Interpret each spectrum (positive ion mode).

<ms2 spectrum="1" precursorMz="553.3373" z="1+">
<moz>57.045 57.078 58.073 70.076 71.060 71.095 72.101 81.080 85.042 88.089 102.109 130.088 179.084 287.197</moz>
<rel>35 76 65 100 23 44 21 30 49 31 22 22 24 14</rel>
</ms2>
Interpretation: Ion formula probably C28H50NaO9+. Another ion of the same compound would help confirm this. Some main peaks are unassigned, so the spectrum may be mixed. Observed at 2.5 min.

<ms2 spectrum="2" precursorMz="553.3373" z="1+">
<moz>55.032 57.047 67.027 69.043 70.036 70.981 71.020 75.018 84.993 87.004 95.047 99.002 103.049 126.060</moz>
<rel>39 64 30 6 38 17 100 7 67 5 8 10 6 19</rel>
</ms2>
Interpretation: Ion formula probably C31H45N4O5+. Some main peaks are unassigned, so the spectrum may be mixed. Observed at 2.5 min.

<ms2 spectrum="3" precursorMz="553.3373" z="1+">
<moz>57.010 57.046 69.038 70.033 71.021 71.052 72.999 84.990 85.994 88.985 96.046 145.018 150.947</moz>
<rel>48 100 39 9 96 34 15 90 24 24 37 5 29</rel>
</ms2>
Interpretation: Ion formula probably C28H50NaO9+. Another ion of the same compound would help confirm this. Some main peaks are unassigned, so the spectrum may be mixed. Observed at 2.5 min.

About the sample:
Species: Antarctic bacteria
Instrument: Agilent QTOF
Medium: YES
Study: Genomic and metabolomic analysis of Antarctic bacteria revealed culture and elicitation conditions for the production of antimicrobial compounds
